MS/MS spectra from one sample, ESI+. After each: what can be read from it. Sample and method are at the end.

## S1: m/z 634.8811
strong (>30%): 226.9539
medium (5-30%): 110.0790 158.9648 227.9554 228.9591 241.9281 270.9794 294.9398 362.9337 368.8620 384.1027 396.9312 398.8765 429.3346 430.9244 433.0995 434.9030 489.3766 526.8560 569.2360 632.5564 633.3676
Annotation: Reads as inorganic or metal-containing ion. RT = 10.1 min

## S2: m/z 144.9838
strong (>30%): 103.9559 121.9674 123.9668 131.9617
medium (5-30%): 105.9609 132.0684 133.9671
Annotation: Reads as inorganic or metal-containing ion. RT = 9.9 min

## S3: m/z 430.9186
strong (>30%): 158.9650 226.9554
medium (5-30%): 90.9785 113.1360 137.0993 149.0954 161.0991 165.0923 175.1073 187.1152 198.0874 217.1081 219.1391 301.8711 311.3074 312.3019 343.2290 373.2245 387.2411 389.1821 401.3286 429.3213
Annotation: Reads as inorganic or metal-containing ion. A better scan would help confirm this. RT = 10.1 min

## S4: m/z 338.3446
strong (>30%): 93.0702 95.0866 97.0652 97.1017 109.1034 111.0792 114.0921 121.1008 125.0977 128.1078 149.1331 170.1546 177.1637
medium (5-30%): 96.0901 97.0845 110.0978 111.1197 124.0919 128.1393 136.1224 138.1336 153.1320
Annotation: The ion is C22H44NO+. RT = 9.1 min

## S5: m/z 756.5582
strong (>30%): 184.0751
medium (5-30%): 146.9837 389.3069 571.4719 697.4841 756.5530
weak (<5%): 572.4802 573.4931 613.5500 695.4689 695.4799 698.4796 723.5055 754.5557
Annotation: Ion C42H79NO8P+, likely [M+H]+ of C42H78NO8P; structure open. Likely class: Glycerophospholipids. RT = 8.5 min.
Fragment ions: 756.5530 = C42H79NO8P+ (precursor); 697.4841 = C39H70O8P+ (C3H9N lost); 572.4802 = C33H67NO4P+; 571.4719 = C37H63O4+; 389.3069 = C25H41O3+; 184.0751 = C5H15NO4P+

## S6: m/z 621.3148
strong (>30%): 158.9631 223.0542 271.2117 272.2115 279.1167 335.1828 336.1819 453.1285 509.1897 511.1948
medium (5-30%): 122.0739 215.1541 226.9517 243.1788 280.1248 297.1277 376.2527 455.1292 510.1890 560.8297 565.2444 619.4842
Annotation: The ion is C33H51O7P2+. A better scan would help confirm this. RT = 9.1 min

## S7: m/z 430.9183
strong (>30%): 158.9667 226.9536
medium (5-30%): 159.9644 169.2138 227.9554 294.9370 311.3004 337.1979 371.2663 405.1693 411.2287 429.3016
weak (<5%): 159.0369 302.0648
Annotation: Reads as inorganic or metal-containing ion. A better scan would help confirm this. RT = 9.5 min

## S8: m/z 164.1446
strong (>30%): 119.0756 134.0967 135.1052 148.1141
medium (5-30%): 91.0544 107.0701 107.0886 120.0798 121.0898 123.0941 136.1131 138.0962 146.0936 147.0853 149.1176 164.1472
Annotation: The ion is C11H18N+. A better scan would help confirm this. RT = 9.4 min

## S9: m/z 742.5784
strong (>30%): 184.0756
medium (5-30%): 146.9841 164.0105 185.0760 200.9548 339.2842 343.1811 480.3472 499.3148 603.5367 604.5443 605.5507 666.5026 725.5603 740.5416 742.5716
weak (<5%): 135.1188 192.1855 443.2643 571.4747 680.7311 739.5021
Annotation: The ion is C42H81NO7P+. RT = 8.8 min

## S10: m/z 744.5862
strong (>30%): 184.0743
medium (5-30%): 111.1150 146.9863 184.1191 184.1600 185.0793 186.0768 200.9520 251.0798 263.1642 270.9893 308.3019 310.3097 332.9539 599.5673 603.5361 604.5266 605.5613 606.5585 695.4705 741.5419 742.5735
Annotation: Tentatively the lipid PC O-34:3 (C42H80NO7P, [M+H]+). What was isolated is the M+2 isotope of that ion. RT = 8.8 min

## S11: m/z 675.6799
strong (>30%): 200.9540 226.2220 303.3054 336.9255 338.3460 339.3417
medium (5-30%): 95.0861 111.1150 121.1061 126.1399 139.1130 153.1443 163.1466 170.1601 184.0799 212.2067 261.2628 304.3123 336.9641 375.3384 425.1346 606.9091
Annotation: The ion is C44H87N2O2+. A better scan would help confirm this. Much of the strong signal is not assigned to this ion. RT = 9.2 min

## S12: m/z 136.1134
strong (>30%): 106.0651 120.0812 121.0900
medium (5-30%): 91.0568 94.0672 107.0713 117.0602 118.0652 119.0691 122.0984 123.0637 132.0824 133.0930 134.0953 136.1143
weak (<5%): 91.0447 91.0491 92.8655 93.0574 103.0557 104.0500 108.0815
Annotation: Tentative formulas, best first: C9H14N+ (39% of fragment height). If right, neutral C9H13N, [M+H]+. Assuming C9H14N+: fragment formulas: 120.0812 C8H10N+, 108.0815 C7H10N+, 106.0651 C7H8N+. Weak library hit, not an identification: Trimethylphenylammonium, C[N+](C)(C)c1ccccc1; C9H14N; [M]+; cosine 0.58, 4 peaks. RT = 10.1 min

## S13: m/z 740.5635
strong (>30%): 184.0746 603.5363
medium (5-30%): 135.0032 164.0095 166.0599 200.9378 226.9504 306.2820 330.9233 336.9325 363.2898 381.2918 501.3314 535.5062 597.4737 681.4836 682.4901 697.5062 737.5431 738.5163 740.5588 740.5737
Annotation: Probably PC O-34:4, C42H78NO7P, as [M+H]+. RT = 9.5 min.
Fragment ions: 740.5588 = C42H79NO7P+ (precursor); 697.5062 = C39H72NO7P+•; 603.5363 = C39H71O4+; 363.2898 = C23H39O3+; 306.2820 = C20H36NO+; 184.0746 = C5H15NO4P+

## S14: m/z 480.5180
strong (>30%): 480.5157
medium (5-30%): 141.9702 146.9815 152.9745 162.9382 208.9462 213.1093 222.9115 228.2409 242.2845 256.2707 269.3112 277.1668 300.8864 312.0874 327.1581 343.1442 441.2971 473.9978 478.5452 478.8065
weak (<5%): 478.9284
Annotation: Tentative composition C32H66NO+. A better scan would help confirm this. RT = 9.7 min

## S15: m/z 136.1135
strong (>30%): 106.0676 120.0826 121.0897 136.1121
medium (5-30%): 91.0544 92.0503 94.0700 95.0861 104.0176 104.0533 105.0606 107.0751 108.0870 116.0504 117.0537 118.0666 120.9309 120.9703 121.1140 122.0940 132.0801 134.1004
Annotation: The ion is C9H14N+. RT = 9.5 min

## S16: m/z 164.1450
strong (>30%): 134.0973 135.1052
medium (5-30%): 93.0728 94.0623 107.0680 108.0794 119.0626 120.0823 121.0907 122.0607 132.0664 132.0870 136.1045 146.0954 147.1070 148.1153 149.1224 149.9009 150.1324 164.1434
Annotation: Ion C11H18N+, likely [M+H]+ of C11H17N; structure open. A better scan would help confirm this. RT = 9.9 min.
Fragment ions: 164.1434 = C11H18N+ (precursor); 135.1052 = C9H13N+•; 134.0973 = C9H12N+ (C2H6 lost); 120.0823 = C8H10N+ (C3H8 lost)

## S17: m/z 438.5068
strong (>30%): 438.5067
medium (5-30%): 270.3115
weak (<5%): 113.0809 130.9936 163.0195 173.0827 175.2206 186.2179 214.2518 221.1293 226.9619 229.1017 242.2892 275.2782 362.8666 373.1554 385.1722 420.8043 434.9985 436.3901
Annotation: Tentative composition C30H64N+. A better scan would help confirm this. RT = 9.2 min

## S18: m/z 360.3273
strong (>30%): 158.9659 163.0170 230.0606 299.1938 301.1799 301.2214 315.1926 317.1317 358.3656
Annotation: Tentative composition C22H43NNaO+. Another ion of the same compound would help confirm this. Much of the strong signal is not assigned to this ion. RT = 9.2 min

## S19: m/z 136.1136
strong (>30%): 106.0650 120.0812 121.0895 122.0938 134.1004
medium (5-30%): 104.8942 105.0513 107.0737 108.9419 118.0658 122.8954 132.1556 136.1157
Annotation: The ion is C9H14N+. A better scan would help confirm this. RT = 8.5 min.
Fragment ions: 121.0895 = C8H11N+•; 120.0812 = C8H10N+ (CH4 lost); 107.0737 = C7H9N+•; 106.0650 = C7H8N+ (C2H6 lost)

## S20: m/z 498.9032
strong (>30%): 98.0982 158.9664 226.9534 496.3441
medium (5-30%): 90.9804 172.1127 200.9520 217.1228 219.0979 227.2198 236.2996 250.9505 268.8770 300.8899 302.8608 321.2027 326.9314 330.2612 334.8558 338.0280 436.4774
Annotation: Reads as inorganic or metal-containing ion. A better scan would help confirm this. RT = 9.3 min

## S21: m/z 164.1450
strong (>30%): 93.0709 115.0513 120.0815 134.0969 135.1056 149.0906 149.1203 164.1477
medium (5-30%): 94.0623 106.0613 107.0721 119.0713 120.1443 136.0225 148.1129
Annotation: Tentative formulas, best first: C11H18N+ (55% of fragment height). If right, neutral C11H17N, [M+H]+. Assuming C11H18N+: main product ions: 148.1129 C10H14N+, 134.0969 C9H12N+, 120.0815 C8H10N+, 93.0709 C7H9+. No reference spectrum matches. RT = 8.8 min

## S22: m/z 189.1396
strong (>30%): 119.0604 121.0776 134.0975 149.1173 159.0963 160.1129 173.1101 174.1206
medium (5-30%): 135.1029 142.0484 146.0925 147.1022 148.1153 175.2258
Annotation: Tentative composition C12H17N2+. A better scan would help confirm this. Much of the strong signal is not assigned to this ion. RT = 9.7 min

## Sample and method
Sample origin: Homo sapiens
MS platform: maXis
Preparation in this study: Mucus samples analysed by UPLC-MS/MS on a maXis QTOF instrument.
Material: lung mucus (sputum)
Data set: CF sinusitis samples
